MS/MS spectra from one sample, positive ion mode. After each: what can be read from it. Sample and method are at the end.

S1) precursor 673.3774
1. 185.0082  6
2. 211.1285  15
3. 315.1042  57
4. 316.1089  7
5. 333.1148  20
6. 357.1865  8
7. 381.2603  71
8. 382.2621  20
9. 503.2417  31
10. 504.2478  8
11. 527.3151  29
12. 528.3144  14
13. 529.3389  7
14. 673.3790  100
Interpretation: Tentatively Rha-Rha-C10-C10, CCCCCCCC(CC(=O)O)OC(=O)CC(CCCCCCC)OC1OC(C)C(O)C(O)C1OC1OC(C)C(O)C(O)C1O or a related isomer (C32H58O13, [M+Na]+). Likely class: Fatty Acyls. Retention 4.8 min.
Fragment ions: 185.0082 C7H5O6+ | 211.1285 C10H20NaO3+ | 503.2417 C22H40NaO11+ | 527.3151 C26H48NaO9+ | 673.3790 precursor
Ranked candidates for C32H58O13 [M+Na]+: Rha-Rha-C10-C10, CCCCCCCC(CC(=O)O)OC(=O)CC(CCCCCCC)OC1OC(C)C(O)C(O)C1OC1OC(C)C(O)C(O)C1O (63%) | CCCCCCCC(CC(=O)O)OC(=O)CC(CCCCCCC)OC1OC(C)C(O)C(OC2OC(C)C(O)C(O)C2O)C1O (6%) | CCCCCCCC(CC(=O)O)OC(=O)CC(CCCCCCC)OC1(OC2OC(C)C(O)C(O)C2O)COC(C)C(O)C1O (5%) | CCCCCC(C)C(CC(=O)O)OC(=O)CC(OC1OC(C)C(O)C(O)C1OC1OC(C)C(O)C(O)C1O)C(C)CCCCC (4%) | none of these (22%)

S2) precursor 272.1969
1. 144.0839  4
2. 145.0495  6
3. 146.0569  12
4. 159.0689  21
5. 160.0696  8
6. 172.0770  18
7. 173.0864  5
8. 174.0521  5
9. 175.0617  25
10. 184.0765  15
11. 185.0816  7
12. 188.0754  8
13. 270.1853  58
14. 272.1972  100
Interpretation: Likely magnesium adduct ion: MgC13H27N3Na+. A better scan would help confirm this. Retention 4.7 min.

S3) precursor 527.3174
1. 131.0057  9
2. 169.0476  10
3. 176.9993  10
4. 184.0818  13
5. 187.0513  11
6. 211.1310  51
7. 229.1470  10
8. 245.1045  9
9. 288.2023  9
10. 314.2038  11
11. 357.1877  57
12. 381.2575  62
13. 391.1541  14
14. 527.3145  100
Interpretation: [M+Na]+ of C26H48O9; probably Rha-C10-C10, CCCCCCCC(CC(=O)O)OC(=O)CC(CCCCCCC)OC1OC(C)C(O)C(O)C1O or a near isomer. Retention 4.7 min.
Fragment ions: 176.9993 C3H6NaO7+ | 245.1045 C11H17O6+ | 381.2575 C20H38NaO5+ | 527.3145 precursor
Ranked candidates for C26H48O9 [M+Na]+: Rha-C10-C10, CCCCCCCC(CC(=O)O)OC(=O)CC(CCCCCCC)OC1OC(C)C(O)C(O)C1O (77%) | none of these (23%)

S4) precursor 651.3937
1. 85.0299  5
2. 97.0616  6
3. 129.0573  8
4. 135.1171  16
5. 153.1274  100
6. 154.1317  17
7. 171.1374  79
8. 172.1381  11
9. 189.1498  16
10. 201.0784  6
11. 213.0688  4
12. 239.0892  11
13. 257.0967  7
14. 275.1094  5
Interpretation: Tentatively Rha-Rha-C10-C10, CCCCCCCC(CC(=O)O)OC(=O)CC(CCCCCCC)OC1OC(C)C(O)C(O)C1OC1OC(C)C(O)C(O)C1O or a related isomer (C32H58O13, [M+H]+). Likely class: Fatty Acyls. Retention 4.7 min.
Fragment ions: 85.0299 C4H5O2+ | 135.1171 C10H15+ | 153.1274 C10H17O+ | 171.1374 C10H19O2+ | 189.1498 C10H21O3+ | 239.0892 C12H15O5+ | 257.0967 C19H13O+
Ranked candidates for C32H58O13 [M+H]+: Rha-Rha-C10-C10, CCCCCCCC(CC(=O)O)OC(=O)CC(CCCCCCC)OC1OC(C)C(O)C(O)C1OC1OC(C)C(O)C(O)C1O (61%) | CCCCCCCC(CC(=O)O)OC(=O)CC(CCCCCCC)OC1OC(C)C(O)C(OC2OC(C)C(O)C(O)C2O)C1O (12%) | none of these (27%)

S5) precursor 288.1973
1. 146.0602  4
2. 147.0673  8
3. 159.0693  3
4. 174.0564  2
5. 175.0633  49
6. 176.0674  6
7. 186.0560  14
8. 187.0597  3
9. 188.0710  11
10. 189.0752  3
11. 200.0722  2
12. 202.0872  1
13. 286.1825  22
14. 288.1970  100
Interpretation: Likely calcium adduct ion: CaC17H30N+. Retention 4.8 min.

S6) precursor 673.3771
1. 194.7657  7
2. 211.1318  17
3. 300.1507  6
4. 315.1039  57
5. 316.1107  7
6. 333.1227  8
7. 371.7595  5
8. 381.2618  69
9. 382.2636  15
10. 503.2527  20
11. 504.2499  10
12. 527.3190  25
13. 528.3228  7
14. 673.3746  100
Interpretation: Tentatively Rha-Rha-C10-C10, CCCCCCCC(CC(=O)O)OC(=O)CC(CCCCCCC)OC1OC(C)C(O)C(O)C1OC1OC(C)C(O)C(O)C1O or a related isomer (C32H58O13, [M+Na]+). Likely class: Fatty Acyls. Retention 4.7 min.
Fragment ions: 503.2527 C24H39O11+ | 527.3190 C26H48NaO9+ | 673.3746 precursor
Ranked candidates for C32H58O13 [M+Na]+: Rha-Rha-C10-C10, CCCCCCCC(CC(=O)O)OC(=O)CC(CCCCCCC)OC1OC(C)C(O)C(O)C1OC1OC(C)C(O)C(O)C1O (63%) | CCCCCCCC(CC(=O)O)OC(=O)CC(CCCCCCC)OC1OC(C)C(O)C(OC2OC(C)C(O)C(O)C2O)C1O (6%) | CCCCCCCC(CC(=O)O)OC(=O)CC(CCCCCCC)OC1(OC2OC(C)C(O)C(O)C2O)COC(C)C(O)C1O (5%) | CCCCCC(C)C(CC(=O)O)OC(=O)CC(OC1OC(C)C(O)C(O)C1OC1OC(C)C(O)C(O)C1O)C(C)CCCCC (4%) | none of these (22%)

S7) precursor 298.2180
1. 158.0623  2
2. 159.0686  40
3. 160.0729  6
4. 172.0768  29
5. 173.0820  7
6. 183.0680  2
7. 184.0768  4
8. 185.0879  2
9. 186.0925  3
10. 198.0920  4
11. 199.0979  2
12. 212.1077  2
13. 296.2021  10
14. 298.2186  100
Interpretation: Tentatively CCCCCCCCC=CCc1cc(=O)c2ccccc2[nH]1 or a related isomer (C20H27NO, [M+H]+). Likely class: Quinolines and derivatives. Retention 4.8 min.
Fragment ions: 172.0768 C11H10NO+ | 184.0768 C12H10NO+ | 186.0925 C12H12NO+ | 198.0920 C13H12NO+ | 212.1077 C14H14NO+ (loss of C6H14) | 298.2186 precursor
Ranked candidates for C20H27NO [M+H]+: CCCCCCCCC=CCc1cc(=O)c2ccccc2[nH]1 (52%) | 2-[(E)-dec-1-enyl]-1-methylquinolin-4-one, CCCCCCCCC=Cc1cc(=O)c2ccccc2n1C (6%) | 2-octyl-1-prop-1-enylquinolin-4-one, CC=Cn1c(CCCCCCCC)cc(=O)c2ccccc21 (4%) | none of these (38%)

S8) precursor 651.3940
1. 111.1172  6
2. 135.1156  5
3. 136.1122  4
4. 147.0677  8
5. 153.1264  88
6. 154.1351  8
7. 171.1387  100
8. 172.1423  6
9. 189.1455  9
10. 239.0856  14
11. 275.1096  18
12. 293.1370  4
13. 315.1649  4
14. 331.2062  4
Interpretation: Tentatively Rha-Rha-C10-C10, CCCCCCCC(CC(=O)O)OC(=O)CC(CCCCCCC)OC1OC(C)C(O)C(O)C1OC1OC(C)C(O)C(O)C1O or a related isomer (C32H58O13, [M+H]+). Likely class: Fatty Acyls. Retention 4.7 min.
Fragment ions: 111.1172 C8H15+ | 135.1156 C10H15+ | 153.1264 C10H17O+ | 171.1387 C10H19O2+ | 239.0856 C19H11+ | 293.1370 C16H21O5+ | 315.1649 C12H27O9+ | 331.2062 C24H27O+
Ranked candidates for C32H58O13 [M+H]+: Rha-Rha-C10-C10, CCCCCCCC(CC(=O)O)OC(=O)CC(CCCCCCC)OC1OC(C)C(O)C(O)C1OC1OC(C)C(O)C(O)C1O (59%) | CCCCCCCC(CC(=O)O)OC(=O)CC(CCCCCCC)OC1OC(C)C(O)C(OC2OC(C)C(O)C(O)C2O)C1O (12%) | none of these (29%)

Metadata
Species: Pseudomonas aeruginosa
Acquired on: microTOF LC
This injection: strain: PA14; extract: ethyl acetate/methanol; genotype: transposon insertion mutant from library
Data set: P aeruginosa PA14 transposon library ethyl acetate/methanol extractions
Keywords: proteomics
